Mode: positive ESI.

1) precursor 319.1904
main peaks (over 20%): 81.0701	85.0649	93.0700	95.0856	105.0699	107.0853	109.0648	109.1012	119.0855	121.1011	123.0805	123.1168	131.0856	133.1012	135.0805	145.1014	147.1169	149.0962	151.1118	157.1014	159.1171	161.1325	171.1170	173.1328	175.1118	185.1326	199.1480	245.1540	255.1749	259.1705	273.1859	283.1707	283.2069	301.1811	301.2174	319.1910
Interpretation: Ion formula C19H27O4+; adduct and structure open. (p = 1.00). Retention 9.7 min.
Fragment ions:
m/z 319.1910 precursor
m/z 273.1859 C18H25O2+ (loss of CH2O2)
m/z 255.1749 C18H23O+ (loss of CH2O2 + H2O)
m/z 245.1540 C16H21O2+ (loss of C3H6O2)
m/z 199.1480 C15H19+
m/z 185.1326 C14H17+
m/z 175.1118 C12H15O+
m/z 173.1328 C13H17+
m/z 171.1170 C13H15+
m/z 161.1325 C12H17+
m/z 159.1171 C12H15+
m/z 157.1014 C12H13+
m/z 151.1118 C10H15O+
m/z 149.0962 C10H13O+
m/z 147.1169 C11H15+
m/z 145.1014 C11H13+
m/z 135.0805 C9H11O+
m/z 133.1012 C10H13+
m/z 131.0856 C10H11+
m/z 123.1168 C9H15+
m/z 123.0805 C8H11O+
m/z 121.1011 C9H13+
m/z 119.0855 C9H11+
m/z 109.1012 C8H13+
m/z 109.0648 C7H9O+
m/z 107.0853 C8H11+
m/z 105.0699 C8H9+
m/z 95.0856 C7H11+
m/z 93.0700 C7H9+
m/z 85.0649 C5H9O+
m/z 81.0701 C6H9+

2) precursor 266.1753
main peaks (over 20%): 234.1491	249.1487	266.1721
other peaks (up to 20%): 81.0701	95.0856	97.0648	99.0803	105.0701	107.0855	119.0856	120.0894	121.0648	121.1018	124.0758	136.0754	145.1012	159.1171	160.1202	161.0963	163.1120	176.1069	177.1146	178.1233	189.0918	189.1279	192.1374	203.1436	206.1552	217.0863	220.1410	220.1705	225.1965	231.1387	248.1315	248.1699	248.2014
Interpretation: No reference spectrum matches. Tentative formulas, best first: C15H24NO3+ (62% of fragment height). If C15H24NO3+: fragments: 249.1487 C15H21O3+, 234.1491 C14H20NO2+, 231.1387 C15H19O2+, 220.1705 C14H22NO+, 203.1436 C14H19O+, 189.1279 C13H17O+, 189.0918 C12H13O2+, 178.1233 C11H16NO+, 176.1069 C11H14NO+, 163.1120 C11H15O+, 161.0963 C11H13O+, 159.1171 C12H15+, 145.1012 C11H13+, 136.0754 C8H10NO+, 124.0758 C7H10NO+, 121.1018 C9H13+, 121.0648 C8H9O+, 119.0856 C9H11+, 107.0855 C8H11+, 105.0701 C8H9+, 99.0803 C6H11O+, 97.0648 C6H9O+, 95.0856 C7H11+, 81.0701 C6H9+. Losses from the precursor: NH3 to 249.1487, CH4O to 234.1491, H2O + NH3 to 231.1387. Retention 8.6 min.

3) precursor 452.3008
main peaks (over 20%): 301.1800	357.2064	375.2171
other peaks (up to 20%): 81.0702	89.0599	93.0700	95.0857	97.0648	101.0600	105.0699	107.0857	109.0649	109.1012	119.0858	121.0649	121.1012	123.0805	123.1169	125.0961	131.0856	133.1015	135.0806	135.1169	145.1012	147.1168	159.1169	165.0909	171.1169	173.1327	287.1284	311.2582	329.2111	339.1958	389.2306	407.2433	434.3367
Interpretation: Tentative composition C25H42NO6+. (p = 0.85). Retention 10.0 min.
Fragment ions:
m/z 407.2433 C23H35O6+ (loss of C2H7N)
m/z 375.2171 C22H31O5+ (loss of C3H11NO)
m/z 357.2064 C22H29O4+ (loss of C3H13NO2)
m/z 339.1958 C22H27O3+
m/z 311.2582 C19H35O3+
m/z 173.1327 C13H17+
m/z 171.1169 C13H15+
m/z 165.0909 C10H13O2+
m/z 159.1169 C12H15+
m/z 147.1168 C11H15+
m/z 145.1012 C11H13+
m/z 135.1169 C10H15+
m/z 135.0806 C9H11O+
m/z 133.1015 C10H13+
m/z 131.0856 C10H11+
m/z 125.0961 C8H13O+
m/z 123.1169 C9H15+
m/z 123.0805 C8H11O+
m/z 121.1012 C9H13+
m/z 121.0649 C8H9O+
m/z 119.0858 C9H11+
m/z 109.1012 C8H13+
m/z 109.0649 C7H9O+
m/z 107.0857 C8H11+
m/z 105.0699 C8H9+
m/z 101.0600 C5H9O2+
m/z 97.0648 C6H9O+
m/z 95.0857 C7H11+
m/z 93.0700 C7H9+
m/z 81.0702 C6H9+

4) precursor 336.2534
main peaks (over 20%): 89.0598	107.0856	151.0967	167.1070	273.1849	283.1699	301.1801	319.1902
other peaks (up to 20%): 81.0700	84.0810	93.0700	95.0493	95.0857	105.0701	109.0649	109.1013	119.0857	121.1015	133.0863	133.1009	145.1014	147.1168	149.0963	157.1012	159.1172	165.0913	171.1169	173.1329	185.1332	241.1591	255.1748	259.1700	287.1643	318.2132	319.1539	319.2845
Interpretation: Ion C20H34NO3+, likely [M+NH4]+ of C20H30O3; structure open. (p = 0.88). Retention 9.4 min.
Fragment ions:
m/z 273.1849 C18H25O2+ (loss of C2H9NO)
m/z 259.1700 C17H23O2+ (loss of C3H11NO)
m/z 255.1748 C18H23O+ (loss of C2H11NO2)
m/z 241.1591 C17H21O+ (loss of C3H13NO2)
m/z 173.1329 C13H17+
m/z 171.1169 C13H15+
m/z 167.1070 C10H15O2+
m/z 165.0913 C10H13O2+
m/z 159.1172 C12H15+
m/z 157.1012 C12H13+
m/z 149.0963 C10H13O+
m/z 147.1168 C11H15+
m/z 145.1014 C11H13+
m/z 133.1009 C10H13+
m/z 121.1015 C9H13+
m/z 119.0857 C9H11+
m/z 109.1013 C8H13+
m/z 109.0649 C7H9O+
m/z 107.0856 C8H11+
m/z 105.0701 C8H9+
m/z 95.0857 C7H11+
m/z 95.0493 C6H7O+
m/z 93.0700 C7H9+
m/z 81.0700 C6H9+

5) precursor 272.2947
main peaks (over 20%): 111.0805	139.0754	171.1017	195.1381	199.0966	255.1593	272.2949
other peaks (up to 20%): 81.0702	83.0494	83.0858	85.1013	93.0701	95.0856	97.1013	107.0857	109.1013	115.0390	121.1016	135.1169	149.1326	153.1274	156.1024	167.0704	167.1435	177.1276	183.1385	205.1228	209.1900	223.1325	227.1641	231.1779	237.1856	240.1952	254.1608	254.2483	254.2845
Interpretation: Ion formula C17H38NO+; adduct and structure open. This scan alone may not settle the call. Much of the strong signal is not assigned to this ion. Retention 9.8 min.

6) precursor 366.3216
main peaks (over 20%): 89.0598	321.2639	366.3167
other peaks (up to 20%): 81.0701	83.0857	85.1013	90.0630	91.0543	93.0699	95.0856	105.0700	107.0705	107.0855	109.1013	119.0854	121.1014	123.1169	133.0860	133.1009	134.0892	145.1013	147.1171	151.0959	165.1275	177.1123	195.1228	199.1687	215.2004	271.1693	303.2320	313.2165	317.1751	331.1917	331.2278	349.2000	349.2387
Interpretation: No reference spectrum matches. No formula scored well. Losses from the precursor: C2H7N to 321.2639. Fragments with one fitting formula: 133.1009 C10H13+, 133.0860 C6H13O3+, 119.0854 C9H11+, 109.1013 C8H13+, 107.0855 C8H11+, 95.0856 C7H11+, 93.0699 C7H9+, 91.0543 C7H7+, 89.0598 C4H9O2+, 85.1013 C6H13+. Retention 10.1 min.

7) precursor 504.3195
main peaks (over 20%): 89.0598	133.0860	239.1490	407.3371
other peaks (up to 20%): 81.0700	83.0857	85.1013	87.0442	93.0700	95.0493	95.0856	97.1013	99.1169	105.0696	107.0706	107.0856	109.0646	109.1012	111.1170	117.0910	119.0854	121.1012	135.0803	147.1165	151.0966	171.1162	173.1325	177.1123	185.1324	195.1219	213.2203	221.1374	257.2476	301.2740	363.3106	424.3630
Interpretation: [M+NH4]+ of C22H46O9S; probably C12-alkyl-5-ethoxy-sulfate, CCCCCCCCCCCCOCCOCCOCCOCCOCCOS(=O)(=O)O or a near isomer. Class: Organic sulfuric acids and derivatives. (p = 0.74). Retention 9.9 min.
Chance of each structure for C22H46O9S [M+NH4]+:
C12-alkyl-5-ethoxy-sulfate, CCCCCCCCCCCCOCCOCCOCCOCCOCCOS(=O)(=O)O 74%
something else 26%
Fragment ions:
m/z 407.3371 C22H47O6+ (loss of H3NO3S)
m/z 257.2476 C16H33O2+
m/z 239.1490 C10H23O6+
m/z 177.1123 C8H17O4+
m/z 151.0966 C6H15O4+
m/z 133.0860 C6H13O3+
m/z 97.1013 C7H13+
m/z 89.0598 C4H9O2+
m/z 85.1013 C6H13+

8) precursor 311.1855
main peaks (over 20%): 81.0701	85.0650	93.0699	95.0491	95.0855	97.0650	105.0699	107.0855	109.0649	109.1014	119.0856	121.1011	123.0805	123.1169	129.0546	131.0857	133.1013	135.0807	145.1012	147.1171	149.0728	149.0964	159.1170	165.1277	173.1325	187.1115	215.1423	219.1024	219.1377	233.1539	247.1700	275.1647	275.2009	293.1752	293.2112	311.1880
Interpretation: Tentative composition C17H27O5+. (p = 0.85). Retention 8.8 min.
Chance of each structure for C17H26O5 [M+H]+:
Botrydial, CC(=O)OC1CC(C)C(C=O)C2(O)C1C(C)(C)CC2(C)C=O 31%
10-Oxo-dihydrobotrydial, CC(=O)OC1CC(C)C2C(=O)OCC3(C)CC(C)(C)C1C23O 6%
10-dehydroxy dihydrobotrydialone, CC(=O)OC1CC(C)C2COC(=O)C3(C)CC(C)(C)C1C23O 3%
something else 60%
Fragment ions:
m/z 311.1880 precursor
m/z 293.1752 C17H25O4+ (loss of H2O)
m/z 275.1647 C17H23O3+ (loss of 2 H2O)
m/z 247.1700 C16H23O2+ (loss of CH2O2 + H2O)
m/z 233.1539 C15H21O2+ (loss of C2H6O3)
m/z 219.1377 C14H19O2+ (loss of C3H8O3)
m/z 215.1423 C15H19O+ (loss of C2H8O4)
m/z 173.1325 C13H17+
m/z 165.1277 C11H17O+
m/z 159.1170 C12H15+
m/z 149.0964 C10H13O+
m/z 147.1171 C11H15+
m/z 145.1012 C11H13+
m/z 135.0807 C9H11O+
m/z 133.1013 C10H13+
m/z 131.0857 C10H11+
m/z 129.0546 C6H9O3+
m/z 123.1169 C9H15+
m/z 123.0805 C8H11O+
m/z 121.1011 C9H13+
m/z 119.0856 C9H11+
m/z 109.1014 C8H13+
m/z 109.0649 C7H9O+
m/z 107.0855 C8H11+
m/z 105.0699 C8H9+
m/z 97.0650 C6H9O+
m/z 95.0855 C7H11+
m/z 95.0491 C6H7O+
m/z 93.0699 C7H9+
m/z 85.0650 C5H9O+
m/z 81.0701 C6H9+

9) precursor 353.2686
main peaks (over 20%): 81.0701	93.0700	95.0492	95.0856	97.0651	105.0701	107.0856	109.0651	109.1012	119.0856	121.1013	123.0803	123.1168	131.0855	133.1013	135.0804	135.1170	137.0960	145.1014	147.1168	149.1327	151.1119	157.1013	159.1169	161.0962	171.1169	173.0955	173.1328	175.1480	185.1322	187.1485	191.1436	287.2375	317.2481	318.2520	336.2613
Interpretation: Ion C21H37O4+, likely [M+H]+ of C21H36O4; structure open. (p = 0.90). Retention 10.0 min.
Fragment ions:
m/z 317.2481 C21H33O2+ (loss of 2 H2O)
m/z 287.2375 C20H31O+ (loss of CH6O3)
m/z 191.1436 C13H19O+
m/z 187.1485 C14H19+
m/z 185.1322 C14H17+
m/z 175.1480 C13H19+
m/z 173.1328 C13H17+
m/z 173.0955 C12H13O+
m/z 171.1169 C13H15+
m/z 161.0962 C11H13O+
m/z 159.1169 C12H15+
m/z 157.1013 C12H13+
m/z 151.1119 C10H15O+
m/z 149.1327 C11H17+
m/z 147.1168 C11H15+
m/z 145.1014 C11H13+
m/z 137.0960 C9H13O+
m/z 135.1170 C10H15+
m/z 135.0804 C9H11O+
m/z 133.1013 C10H13+
m/z 131.0855 C10H11+
m/z 123.1168 C9H15+
m/z 123.0803 C8H11O+
m/z 121.1013 C9H13+
m/z 119.0856 C9H11+
m/z 109.1012 C8H13+
m/z 109.0651 C7H9O+
m/z 107.0856 C8H11+
m/z 105.0701 C8H9+
m/z 97.0651 C6H9O+
m/z 95.0856 C7H11+
m/z 95.0492 C6H7O+
m/z 93.0700 C7H9+
m/z 81.0701 C6H9+

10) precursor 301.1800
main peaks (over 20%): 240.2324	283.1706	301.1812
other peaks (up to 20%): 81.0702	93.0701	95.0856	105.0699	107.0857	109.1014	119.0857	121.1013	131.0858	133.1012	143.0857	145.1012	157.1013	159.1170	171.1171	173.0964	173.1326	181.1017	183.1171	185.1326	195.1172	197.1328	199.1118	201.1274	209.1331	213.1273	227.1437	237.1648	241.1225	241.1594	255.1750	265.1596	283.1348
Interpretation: Ion formula C19H25O3+; adduct and structure open. (p = 1.00). Retention 8.7 min.
Fragment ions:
m/z 301.1812 precursor
m/z 265.1596 C19H21O+ (loss of 2 H2O)
m/z 255.1750 C18H23O+ (loss of CH2O2)
m/z 241.1594 C17H21O+ (loss of C2H4O2)
m/z 241.1225 C16H17O2+ (loss of C3H8O)
m/z 237.1648 C18H21+ (loss of CH2O2 + H2O)
m/z 227.1437 C16H19O+ (loss of C3H6O2)
m/z 213.1273 C15H17O+ (loss of C4H8O2)
m/z 209.1331 C16H17+ (loss of C3H8O3)
m/z 201.1274 C14H17O+
m/z 199.1118 C14H15O+
m/z 197.1328 C15H17+
m/z 195.1172 C15H15+
m/z 185.1326 C14H17+
m/z 183.1171 C14H15+
m/z 181.1017 C14H13+
m/z 173.1326 C13H17+
m/z 173.0964 C12H13O+
m/z 171.1171 C13H15+
m/z 159.1170 C12H15+
m/z 157.1013 C12H13+
m/z 145.1012 C11H13+
m/z 143.0857 C11H11+
m/z 133.1012 C10H13+
m/z 131.0858 C10H11+
m/z 121.1013 C9H13+
m/z 119.0857 C9H11+
m/z 109.1014 C8H13+
m/z 107.0857 C8H11+
m/z 105.0699 C8H9+
m/z 95.0856 C7H11+
m/z 93.0701 C7H9+
m/z 81.0702 C6H9+

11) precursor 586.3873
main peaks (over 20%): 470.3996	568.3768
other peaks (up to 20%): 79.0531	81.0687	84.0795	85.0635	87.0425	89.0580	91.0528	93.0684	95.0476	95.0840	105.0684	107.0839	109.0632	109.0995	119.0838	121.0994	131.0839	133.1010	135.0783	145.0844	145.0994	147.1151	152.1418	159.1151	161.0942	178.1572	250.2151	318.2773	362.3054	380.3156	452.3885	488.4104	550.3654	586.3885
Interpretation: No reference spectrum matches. Tentative formulas, best first: C33H57KNO5+ (63% of fragment height). Top candidate: [M+K]+ of C33H57NO5. If C33H57KNO5+: assigned ions: 568.3768 C33H55KNO4+, 488.4104 C31H54NO3+, 470.3996 C31H52NO2+, 452.3885 C31H50NO+, 380.3156 C23H42NO3+, 362.3054 C23H40NO2+. Losses from the precursor: H2O to 568.3768. Retention 9.8 min.

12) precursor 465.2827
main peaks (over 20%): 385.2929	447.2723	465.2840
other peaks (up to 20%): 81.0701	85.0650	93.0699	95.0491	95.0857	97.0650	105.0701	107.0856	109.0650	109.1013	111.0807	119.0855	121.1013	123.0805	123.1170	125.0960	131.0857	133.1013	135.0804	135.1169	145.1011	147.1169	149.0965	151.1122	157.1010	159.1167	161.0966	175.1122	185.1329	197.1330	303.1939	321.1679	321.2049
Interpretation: Ion formula C24H42NaO7+; adduct and structure open. This scan alone may not settle the call. Retention 9.8 min.

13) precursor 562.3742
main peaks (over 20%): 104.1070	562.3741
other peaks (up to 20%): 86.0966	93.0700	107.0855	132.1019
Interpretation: Tentative composition C32H52NO7+. (p = 0.85). Retention 10.0 min.
Fragment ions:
m/z 562.3741 precursor
m/z 132.1019 C6H14NO2+
m/z 104.1070 C5H14NO+
m/z 86.0966 C5H12N+

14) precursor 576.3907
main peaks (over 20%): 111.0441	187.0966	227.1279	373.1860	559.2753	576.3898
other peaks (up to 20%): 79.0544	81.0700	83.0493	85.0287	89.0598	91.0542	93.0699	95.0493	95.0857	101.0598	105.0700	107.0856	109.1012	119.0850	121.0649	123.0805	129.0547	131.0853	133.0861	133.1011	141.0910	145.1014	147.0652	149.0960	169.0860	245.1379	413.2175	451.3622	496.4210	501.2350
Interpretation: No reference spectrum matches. No formula scored well. Fragments with one fitting formula: 169.0860 C9H13O3+, 133.0861 C6H13O3+, 129.0547 C6H9O3+, 111.0441 C6H7O2+, 101.0598 C5H9O2+, 89.0598 C4H9O2+, 83.0493 C5H7O+. Retention 10.1 min.

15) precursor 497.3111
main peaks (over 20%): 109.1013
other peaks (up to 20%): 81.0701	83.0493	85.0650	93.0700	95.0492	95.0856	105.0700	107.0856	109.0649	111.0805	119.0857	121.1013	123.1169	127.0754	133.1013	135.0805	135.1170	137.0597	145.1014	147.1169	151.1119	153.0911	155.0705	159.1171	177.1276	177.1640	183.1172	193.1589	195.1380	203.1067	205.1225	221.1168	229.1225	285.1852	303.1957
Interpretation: Ion C27H45O8+, likely [M+H]+ of C27H44O8; structure open. (p = 0.85). Retention 9.8 min.
Fragment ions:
m/z 303.1957 C19H27O3+
m/z 229.1225 C15H17O2+
m/z 221.1168 C13H17O3+
m/z 205.1225 C13H17O2+
m/z 193.1589 C13H21O+
m/z 183.1172 C14H15+
m/z 177.1640 C13H21+
m/z 177.1276 C12H17O+
m/z 159.1171 C12H15+
m/z 155.0705 C8H11O3+
m/z 153.0911 C9H13O2+
m/z 151.1119 C10H15O+
m/z 147.1169 C11H15+
m/z 145.1014 C11H13+
m/z 137.0597 C8H9O2+
m/z 135.1170 C10H15+
m/z 135.0805 C9H11O+
m/z 133.1013 C10H13+
m/z 127.0754 C7H11O2+
m/z 123.1169 C9H15+
m/z 121.1013 C9H13+
m/z 119.0857 C9H11+
m/z 109.1013 C8H13+
m/z 109.0649 C7H9O+
m/z 107.0856 C8H11+
m/z 105.0700 C8H9+
m/z 95.0856 C7H11+
m/z 95.0492 C6H7O+
m/z 93.0700 C7H9+
m/z 85.0650 C5H9O+
m/z 83.0493 C5H7O+
m/z 81.0701 C6H9+

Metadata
Source given for the study: environmental samples
Acquired on: Q Exactive
Study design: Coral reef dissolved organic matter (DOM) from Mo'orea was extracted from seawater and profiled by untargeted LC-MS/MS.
Material: seawater DOM (PPL extract)
Setting: coral reef, Mo'orea
Method: Q Exactive LC-MS/MS, PPL extract
Title: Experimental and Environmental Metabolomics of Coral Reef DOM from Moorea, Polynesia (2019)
